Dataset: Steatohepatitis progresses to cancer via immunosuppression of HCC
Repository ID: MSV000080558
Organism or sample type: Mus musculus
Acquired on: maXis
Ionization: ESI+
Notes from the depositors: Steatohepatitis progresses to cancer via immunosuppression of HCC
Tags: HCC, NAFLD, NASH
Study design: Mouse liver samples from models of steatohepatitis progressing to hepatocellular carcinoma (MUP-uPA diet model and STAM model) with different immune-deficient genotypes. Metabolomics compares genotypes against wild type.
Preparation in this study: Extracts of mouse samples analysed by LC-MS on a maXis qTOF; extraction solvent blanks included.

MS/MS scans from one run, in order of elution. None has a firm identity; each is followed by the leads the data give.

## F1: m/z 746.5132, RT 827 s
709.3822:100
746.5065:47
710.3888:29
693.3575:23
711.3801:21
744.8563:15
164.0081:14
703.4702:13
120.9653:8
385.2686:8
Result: Tentative composition C41H74NNaO7P+. This scan alone may not settle the call. Some main peaks are unassigned, so the spectrum may be mixed.

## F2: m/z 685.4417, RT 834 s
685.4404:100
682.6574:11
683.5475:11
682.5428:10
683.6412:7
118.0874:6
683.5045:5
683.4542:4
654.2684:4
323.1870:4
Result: Not annotated.

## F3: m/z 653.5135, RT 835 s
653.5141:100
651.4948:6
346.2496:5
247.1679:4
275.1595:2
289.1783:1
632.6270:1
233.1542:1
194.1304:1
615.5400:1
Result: Tentative composition C40H70NaO5+. Another ion of the same compound would help confirm this. Estimated probability 0.68.

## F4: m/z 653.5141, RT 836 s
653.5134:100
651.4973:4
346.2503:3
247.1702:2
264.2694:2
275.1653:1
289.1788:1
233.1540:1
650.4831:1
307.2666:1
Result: Tentative composition C40H70NaO5+. Another ion of the same compound would help confirm this.

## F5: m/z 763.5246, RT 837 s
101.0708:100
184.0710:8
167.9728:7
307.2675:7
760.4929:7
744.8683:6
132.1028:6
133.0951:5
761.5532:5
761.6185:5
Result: A weak lead: PS 33:2, C39H72NO10P, [M+NH4]+. Estimated probability 0.64.

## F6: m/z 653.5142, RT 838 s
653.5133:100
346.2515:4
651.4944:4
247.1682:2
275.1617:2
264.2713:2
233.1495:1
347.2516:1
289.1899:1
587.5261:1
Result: Tentative composition C40H70NaO5+. Another ion of the same compound would help confirm this.

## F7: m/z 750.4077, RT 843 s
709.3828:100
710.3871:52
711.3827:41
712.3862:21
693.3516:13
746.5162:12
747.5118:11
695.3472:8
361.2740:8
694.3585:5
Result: Tentative formulas, best first: C39H60NO13+, score 0.13.

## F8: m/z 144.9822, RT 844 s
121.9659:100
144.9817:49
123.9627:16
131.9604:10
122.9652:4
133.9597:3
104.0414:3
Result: Likely inorganic or metal-containing ion. Estimated probability 0.80.

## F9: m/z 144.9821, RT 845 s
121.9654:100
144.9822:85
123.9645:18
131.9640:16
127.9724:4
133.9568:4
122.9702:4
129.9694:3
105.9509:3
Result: Likely inorganic or metal-containing ion. Estimated probability 0.80.

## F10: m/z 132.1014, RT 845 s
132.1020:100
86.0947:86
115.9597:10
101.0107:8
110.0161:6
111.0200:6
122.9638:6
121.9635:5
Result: Tentative composition C6H14NO2+. This scan alone may not settle the call.

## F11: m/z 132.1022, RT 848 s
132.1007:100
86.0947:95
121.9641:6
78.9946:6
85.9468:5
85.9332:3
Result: Composition C6H14NO2+; not identified further. This scan alone may not settle the call.

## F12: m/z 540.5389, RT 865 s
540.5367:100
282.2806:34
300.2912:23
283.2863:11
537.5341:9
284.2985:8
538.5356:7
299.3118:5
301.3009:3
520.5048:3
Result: Tentative composition C34H70NO3+.

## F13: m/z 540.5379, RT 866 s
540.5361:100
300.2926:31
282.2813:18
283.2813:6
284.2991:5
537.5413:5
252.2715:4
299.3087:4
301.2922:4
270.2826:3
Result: Tentative composition C34H70NO3+. This scan alone may not settle the call.

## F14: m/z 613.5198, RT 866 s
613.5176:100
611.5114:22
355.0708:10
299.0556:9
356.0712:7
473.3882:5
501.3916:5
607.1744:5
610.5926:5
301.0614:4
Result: Tentative composition C40H69O4+. This scan alone may not settle the call.

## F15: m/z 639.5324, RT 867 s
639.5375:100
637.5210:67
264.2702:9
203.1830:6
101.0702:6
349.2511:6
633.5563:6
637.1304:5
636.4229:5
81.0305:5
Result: Small ions: 101.0702 C4H9N2O+.

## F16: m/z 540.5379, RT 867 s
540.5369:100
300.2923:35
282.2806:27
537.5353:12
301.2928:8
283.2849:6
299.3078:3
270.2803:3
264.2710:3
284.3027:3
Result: Tentative composition C34H70NO3+. This scan alone may not settle the call.

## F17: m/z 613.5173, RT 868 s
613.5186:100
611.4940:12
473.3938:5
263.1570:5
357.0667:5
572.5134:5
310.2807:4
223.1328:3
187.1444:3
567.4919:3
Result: Tentative composition C40H69O4+. This scan alone may not settle the call.

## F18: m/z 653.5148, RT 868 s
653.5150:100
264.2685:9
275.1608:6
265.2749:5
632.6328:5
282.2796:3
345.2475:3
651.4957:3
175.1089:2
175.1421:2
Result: Tentative composition C40H70NaO5+. Another ion of the same compound would help confirm this.

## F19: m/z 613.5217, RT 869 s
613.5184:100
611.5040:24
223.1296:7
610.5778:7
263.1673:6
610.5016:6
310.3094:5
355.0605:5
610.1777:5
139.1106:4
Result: Tentative composition C40H69O4+. This scan alone may not settle the call.

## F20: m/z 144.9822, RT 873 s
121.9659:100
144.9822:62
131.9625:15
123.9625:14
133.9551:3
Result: Likely inorganic or metal-containing ion. Estimated probability 0.80.

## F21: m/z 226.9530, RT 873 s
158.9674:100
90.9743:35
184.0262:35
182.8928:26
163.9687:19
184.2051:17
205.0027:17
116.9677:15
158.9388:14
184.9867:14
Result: Probably not a sample metabolite as such: salt cluster ion, C3HO4F3Na3+. This scan alone may not settle the call. Estimated probability 0.95.

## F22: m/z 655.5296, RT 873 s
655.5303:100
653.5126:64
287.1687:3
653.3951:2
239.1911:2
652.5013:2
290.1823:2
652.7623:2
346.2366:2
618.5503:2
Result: Tentative composition C40H72NaO5+. This scan alone may not settle the call.

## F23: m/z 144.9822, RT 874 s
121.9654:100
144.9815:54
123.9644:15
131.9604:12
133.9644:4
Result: Likely inorganic or metal-containing ion. Estimated probability 0.80.

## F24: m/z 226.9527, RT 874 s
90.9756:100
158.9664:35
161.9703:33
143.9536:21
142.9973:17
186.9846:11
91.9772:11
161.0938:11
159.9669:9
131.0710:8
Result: Probably not a sample metabolite as such: salt cluster ion, C3HO4F3Na3+. Estimated probability 0.97.

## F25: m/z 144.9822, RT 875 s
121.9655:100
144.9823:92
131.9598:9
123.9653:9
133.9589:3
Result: Likely inorganic or metal-containing ion. Estimated probability 0.80.

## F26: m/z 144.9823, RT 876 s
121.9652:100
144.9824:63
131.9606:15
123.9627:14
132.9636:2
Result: Likely inorganic or metal-containing ion. Estimated probability 0.80.

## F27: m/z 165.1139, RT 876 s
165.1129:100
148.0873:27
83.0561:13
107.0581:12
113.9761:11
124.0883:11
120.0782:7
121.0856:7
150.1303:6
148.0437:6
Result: Tentative composition C8H13N4+. This scan alone may not settle the call.

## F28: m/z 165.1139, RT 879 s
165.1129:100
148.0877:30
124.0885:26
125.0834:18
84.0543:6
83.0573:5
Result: Tentative composition C8H13N4+. This scan alone may not settle the call.

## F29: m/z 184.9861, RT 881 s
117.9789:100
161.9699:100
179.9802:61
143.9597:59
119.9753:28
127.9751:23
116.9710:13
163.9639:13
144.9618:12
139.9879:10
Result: Likely inorganic or metal-containing ion. Estimated probability 0.80.

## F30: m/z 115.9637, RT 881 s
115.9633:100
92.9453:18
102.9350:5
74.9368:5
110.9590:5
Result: Likely inorganic or metal-containing ion. Estimated probability 0.80.
